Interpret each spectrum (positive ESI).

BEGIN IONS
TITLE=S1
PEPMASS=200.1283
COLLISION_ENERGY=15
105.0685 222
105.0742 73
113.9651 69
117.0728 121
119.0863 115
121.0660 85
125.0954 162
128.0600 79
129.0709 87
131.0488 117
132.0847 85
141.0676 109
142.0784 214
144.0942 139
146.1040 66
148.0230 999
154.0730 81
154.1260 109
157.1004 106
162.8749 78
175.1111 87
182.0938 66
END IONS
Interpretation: Neutral losses: C2H5NO2 to 125.0954. Main product ions: 125.0954 C8H13O+, 119.0863 C9H11+. Tentative composition C10H18NO3+. Some main peaks are unassigned, so the spectrum may be mixed. Elutes at 351 s.

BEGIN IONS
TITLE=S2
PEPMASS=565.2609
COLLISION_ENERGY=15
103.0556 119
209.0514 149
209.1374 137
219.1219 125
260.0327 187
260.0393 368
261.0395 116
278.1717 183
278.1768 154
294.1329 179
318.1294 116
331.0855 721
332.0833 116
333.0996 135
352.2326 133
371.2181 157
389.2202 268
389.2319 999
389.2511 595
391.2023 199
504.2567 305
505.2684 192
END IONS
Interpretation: Neutral losses: C6H8O6 to 389.2319. Ion C27H42NaO11+, likely [M+Na]+ of C27H42O11; structure open. This scan alone may not settle the call. (p = 0.92). Elutes at 353 s.
Ranked candidates for C27H42O11 [M+Na]+: Cortolone-3-glucuronide, CC12CC(OC3OC(C(=O)O)C(O)C(O)C3O)CCC1CCC1C2C(=O)CC2(C)C1CCC2(O)C(O)CO: 19%; CC12CCC(O)CC1CCC1C2C(O)CC2(C)C1CCC2(O)C(=O)COC1OC(C(=O)O)C(O)C(O)C1O: 10%; CC12CCC(OC3OC(C(=O)O)C(O)C(O)C3O)CC1CCC1C2C(O)CC2(C)C1CCC2(O)C(=O)CO: 7%; CC12CC(=O)C(OC3OC(C(=O)O)C(O)C(O)C3O)CC1CCC1C2C(O)CC2(C)C1CCC2(O)CCO: 5%; other: 59%

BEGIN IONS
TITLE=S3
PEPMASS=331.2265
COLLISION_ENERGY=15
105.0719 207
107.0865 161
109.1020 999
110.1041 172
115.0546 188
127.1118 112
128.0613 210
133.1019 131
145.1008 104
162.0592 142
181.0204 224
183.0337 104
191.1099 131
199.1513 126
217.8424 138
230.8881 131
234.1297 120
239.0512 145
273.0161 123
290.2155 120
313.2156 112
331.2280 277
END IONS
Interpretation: Neutral losses: H2O to 313.2156. Fragments: 115.0546 C9H7+, 109.1020 C8H13+, 107.0865 C8H11+. Tentative composition C21H31O3+. (p = 0.84). Elutes at 354 s.
Ranked candidates for C21H30O3 [M+H]+: Furospongin 1, CC(=CCCc1ccoc1)CC(O)CC(C)CCCc1ccoc1: 17%; O=C(OCCCC1(O)CCCC1)C1CC2CC1C1C3C=CC(C3)C21: 4%; other: 79%

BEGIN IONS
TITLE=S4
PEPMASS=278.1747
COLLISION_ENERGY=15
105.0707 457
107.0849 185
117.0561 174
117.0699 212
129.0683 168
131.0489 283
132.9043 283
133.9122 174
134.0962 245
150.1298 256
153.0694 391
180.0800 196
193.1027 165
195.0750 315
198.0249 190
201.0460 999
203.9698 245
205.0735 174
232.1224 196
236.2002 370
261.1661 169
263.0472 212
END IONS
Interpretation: Fragments: 134.0962 C9H12N+, 131.0489 C9H7O+, 105.0707 C8H9+. Tentative composition C16H24NO3+. Some main peaks are unassigned, so the spectrum may be mixed. Elutes at 356 s.

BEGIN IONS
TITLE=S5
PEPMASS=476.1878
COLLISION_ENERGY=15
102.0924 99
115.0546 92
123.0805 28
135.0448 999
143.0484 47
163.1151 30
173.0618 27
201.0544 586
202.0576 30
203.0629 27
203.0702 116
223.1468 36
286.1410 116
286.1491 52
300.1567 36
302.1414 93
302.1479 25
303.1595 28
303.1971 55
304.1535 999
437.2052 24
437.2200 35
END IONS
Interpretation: Ion C22H31NNaO9+, likely [M+Na]+ of C22H31NO9; structure open. This ion alone may not settle the call. (p = 0.89). Elutes at 358 s.

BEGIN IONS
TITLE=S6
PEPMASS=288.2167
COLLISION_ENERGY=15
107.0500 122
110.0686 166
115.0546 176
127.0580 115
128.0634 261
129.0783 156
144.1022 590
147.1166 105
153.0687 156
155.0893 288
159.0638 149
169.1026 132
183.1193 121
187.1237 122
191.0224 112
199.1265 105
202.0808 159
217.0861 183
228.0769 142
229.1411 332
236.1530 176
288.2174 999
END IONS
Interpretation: Tentative composition C15H30NO4+. Elutes at 360 s.

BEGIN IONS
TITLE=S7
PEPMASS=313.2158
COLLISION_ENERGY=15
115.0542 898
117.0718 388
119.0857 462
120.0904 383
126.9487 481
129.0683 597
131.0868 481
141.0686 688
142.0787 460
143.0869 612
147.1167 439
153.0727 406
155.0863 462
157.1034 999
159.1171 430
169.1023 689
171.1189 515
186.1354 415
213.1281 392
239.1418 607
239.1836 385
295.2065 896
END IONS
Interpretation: Neutral losses: H2O to 295.2065. Assigned ions: 295.2065 C21H27O+, 239.1418 C17H19O+, 169.1023 C13H13+, 143.0869 C11H11+, 131.0868 C10H11+, 115.0542 C9H7+. Tentative composition C21H29O2+. (p = 0.85). Elutes at 360 s.

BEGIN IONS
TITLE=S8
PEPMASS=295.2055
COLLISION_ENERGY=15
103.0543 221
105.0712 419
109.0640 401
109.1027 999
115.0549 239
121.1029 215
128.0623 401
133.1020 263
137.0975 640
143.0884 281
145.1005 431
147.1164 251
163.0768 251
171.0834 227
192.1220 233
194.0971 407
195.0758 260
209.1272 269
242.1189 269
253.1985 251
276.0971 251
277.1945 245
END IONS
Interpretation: Neutral losses: H2O to 277.1945. Fragment formulas: 147.1164 C11H15+, 145.1005 C11H13+, 137.0975 C9H13O+, 133.1020 C10H13+, 109.0640 C7H9O+, 105.0712 C8H9+. Tentative composition C21H27O+. Some main peaks are unassigned, so the spectrum may be mixed. Elutes at 361 s.

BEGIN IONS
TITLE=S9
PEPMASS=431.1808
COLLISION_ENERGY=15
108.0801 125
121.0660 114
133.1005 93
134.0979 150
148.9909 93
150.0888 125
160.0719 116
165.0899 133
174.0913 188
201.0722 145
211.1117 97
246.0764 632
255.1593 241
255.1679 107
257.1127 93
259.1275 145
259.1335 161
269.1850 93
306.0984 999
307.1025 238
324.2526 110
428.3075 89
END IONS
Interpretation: Tentative composition C22H27N2O7+. This scan alone may not settle the call. (p = 0.76). Elutes at 363 s.

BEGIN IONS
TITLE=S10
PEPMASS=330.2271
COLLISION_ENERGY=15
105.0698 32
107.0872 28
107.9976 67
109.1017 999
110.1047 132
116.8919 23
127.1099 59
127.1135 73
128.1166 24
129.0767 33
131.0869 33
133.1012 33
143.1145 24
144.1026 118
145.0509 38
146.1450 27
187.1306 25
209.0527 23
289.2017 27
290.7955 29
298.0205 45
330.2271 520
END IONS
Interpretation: Ion C17H32NO5+, likely [M+H]+ of C17H31NO5; structure open. This scan alone may not settle the call. (p = 0.80). Elutes at 364 s.

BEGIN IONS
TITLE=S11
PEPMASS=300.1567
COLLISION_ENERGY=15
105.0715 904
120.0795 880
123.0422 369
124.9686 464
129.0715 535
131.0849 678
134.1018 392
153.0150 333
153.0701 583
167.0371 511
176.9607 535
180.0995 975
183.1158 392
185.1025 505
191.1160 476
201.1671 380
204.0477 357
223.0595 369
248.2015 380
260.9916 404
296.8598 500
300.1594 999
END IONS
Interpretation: Tentative composition C16H23NNaO3+. This ion alone may not settle the call. Some main peaks are unassigned, so the spectrum may be mixed. Elutes at 365 s.

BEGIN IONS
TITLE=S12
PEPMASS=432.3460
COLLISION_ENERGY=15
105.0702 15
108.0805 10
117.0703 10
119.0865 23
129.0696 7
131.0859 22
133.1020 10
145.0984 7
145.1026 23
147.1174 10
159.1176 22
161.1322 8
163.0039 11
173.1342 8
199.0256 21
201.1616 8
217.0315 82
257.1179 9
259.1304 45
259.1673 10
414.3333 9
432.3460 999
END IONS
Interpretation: Tentative composition C27H46NO3+. Elutes at 365 s.

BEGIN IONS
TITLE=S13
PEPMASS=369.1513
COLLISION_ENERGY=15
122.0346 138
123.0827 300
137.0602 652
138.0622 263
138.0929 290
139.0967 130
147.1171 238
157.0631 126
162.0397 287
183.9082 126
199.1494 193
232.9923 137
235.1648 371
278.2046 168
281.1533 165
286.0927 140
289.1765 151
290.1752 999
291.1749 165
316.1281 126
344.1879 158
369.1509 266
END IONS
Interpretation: Small ions: 147.1171 C11H15+, 138.0929 C8H12NO+. Elutes at 366 s.

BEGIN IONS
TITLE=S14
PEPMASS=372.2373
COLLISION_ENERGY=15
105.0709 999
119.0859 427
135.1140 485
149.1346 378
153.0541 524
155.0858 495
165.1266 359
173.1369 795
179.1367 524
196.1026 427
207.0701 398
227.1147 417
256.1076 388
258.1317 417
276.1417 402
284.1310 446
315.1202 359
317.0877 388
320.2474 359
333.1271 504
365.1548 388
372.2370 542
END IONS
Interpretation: Composition C19H34NO6+; not identified further. This scan alone may not settle the call. Some main peaks are unassigned, so the spectrum may be mixed. Elutes at 366 s.

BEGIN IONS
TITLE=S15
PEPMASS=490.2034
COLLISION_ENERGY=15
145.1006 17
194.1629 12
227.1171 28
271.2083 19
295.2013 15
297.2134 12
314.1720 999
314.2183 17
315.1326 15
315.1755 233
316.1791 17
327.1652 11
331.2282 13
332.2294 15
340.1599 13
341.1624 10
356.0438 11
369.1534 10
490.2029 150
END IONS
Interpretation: Neutral losses: C6H8O6 to 314.1720. Ion C23H33NNaO9+, likely [M+Na]+ of C23H33NO9; structure open. This ion alone may not settle the call. (p = 0.85). Elutes at 369 s.

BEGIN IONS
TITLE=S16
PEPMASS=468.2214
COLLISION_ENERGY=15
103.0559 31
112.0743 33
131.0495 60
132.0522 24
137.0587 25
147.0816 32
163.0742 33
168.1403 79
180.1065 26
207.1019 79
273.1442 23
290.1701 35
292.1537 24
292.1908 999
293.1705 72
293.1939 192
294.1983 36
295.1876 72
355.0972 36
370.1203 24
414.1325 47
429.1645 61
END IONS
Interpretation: Neutral losses: C6H8O6 to 292.1908. Main product ions: 292.1908 C17H26NO3+, 207.1019 C12H15O3+. Ion C23H34NO9+, likely [M+H]+ of C23H33NO9; structure open. (p = 0.86). Elutes at 369 s.
Ranked candidates for C23H33NO9 [M+H]+: COc1cc(CCCCC(=O)N2CCCCC2)ccc1OC1OC(C(=O)O)C(O)C(O)C1O (in silico): 20%; other: 80%

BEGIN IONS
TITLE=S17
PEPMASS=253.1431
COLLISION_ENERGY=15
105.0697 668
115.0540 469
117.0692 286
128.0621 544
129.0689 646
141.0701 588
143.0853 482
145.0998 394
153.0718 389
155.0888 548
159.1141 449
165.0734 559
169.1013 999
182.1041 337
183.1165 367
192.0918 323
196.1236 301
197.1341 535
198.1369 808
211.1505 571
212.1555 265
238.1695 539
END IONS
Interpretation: Fragments: 169.1013 C13H13+, 141.0701 C11H9+, 129.0689 C10H9+, 105.0697 C8H9+. Tentative composition C14H21O4+. Some main peaks are unassigned, so the spectrum may be mixed. Elutes at 370 s.

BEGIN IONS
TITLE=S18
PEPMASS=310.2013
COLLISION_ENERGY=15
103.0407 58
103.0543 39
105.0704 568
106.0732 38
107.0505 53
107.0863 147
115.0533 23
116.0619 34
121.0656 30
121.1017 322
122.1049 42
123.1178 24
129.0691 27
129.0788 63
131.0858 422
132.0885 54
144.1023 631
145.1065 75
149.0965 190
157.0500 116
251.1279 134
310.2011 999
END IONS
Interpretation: Neutral losses: C3H9N to 251.1279. Assigned ions: 144.1023 C7H14NO2+, 131.0858 C10H11+, 121.1017 C9H13+, 105.0704 C8H9+. A weak lead: CAR 10:3, C17H27NO4, [M+H]+. (p = 0.56). Elutes at 373 s.

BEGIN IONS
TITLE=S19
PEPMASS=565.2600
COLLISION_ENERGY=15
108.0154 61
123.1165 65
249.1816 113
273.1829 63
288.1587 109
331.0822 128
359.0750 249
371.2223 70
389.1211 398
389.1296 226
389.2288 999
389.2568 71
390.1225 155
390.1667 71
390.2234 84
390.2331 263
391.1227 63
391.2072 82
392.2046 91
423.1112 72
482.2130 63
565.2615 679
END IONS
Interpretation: Neutral losses: C6H8O6 to 389.2288. Tentative composition C27H42NaO11+. This scan alone may not settle the call. (p = 0.79). Elutes at 374 s.

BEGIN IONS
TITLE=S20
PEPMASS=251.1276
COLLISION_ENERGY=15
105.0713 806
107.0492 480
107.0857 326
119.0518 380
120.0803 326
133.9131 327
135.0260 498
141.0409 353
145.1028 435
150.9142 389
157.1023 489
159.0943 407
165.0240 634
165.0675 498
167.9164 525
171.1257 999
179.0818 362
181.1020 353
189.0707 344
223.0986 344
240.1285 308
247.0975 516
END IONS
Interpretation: Neutral losses: C6H10O4 to 105.0713. Small ions: 157.1023 C12H13+, 107.0857 C8H11+. Elutes at 374 s.

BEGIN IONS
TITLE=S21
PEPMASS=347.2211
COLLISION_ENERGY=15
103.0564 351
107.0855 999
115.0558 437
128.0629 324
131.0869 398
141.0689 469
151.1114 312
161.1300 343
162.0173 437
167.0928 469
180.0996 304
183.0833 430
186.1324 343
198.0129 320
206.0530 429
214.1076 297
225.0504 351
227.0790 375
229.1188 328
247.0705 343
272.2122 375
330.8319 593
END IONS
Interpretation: Assigned ions: 151.1114 C10H15O+, 141.0689 C11H9+, 131.0869 C10H11+, 107.0855 C8H11+. Tentative composition C21H31O4+. Some main peaks are unassigned, so the spectrum may be mixed. Elutes at 375 s.

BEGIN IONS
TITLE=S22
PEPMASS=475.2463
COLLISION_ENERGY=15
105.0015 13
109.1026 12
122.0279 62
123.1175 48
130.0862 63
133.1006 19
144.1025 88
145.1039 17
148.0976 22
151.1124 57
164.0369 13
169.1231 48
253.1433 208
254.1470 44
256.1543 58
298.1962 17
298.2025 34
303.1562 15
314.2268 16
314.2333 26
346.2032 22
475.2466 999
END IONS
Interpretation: Neutral losses: C5H7NO3 to 346.2032. Ion C22H39N2O7S+, likely [M+H]+ of C22H38N2O7S; structure open. This scan alone may not settle the call. (p = 0.76). Elutes at 376 s.
Ranked candidates for C22H38N2O7S [M+H]+: CCCCCC=CC(CC(=O)OC(CC(=O)[O-])C[N+](C)(C)C)SCC(NC(C)=O)C(=O)O (in silico): 12%; other: 88%

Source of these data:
Instrument: Waters SYNAPT G2-S
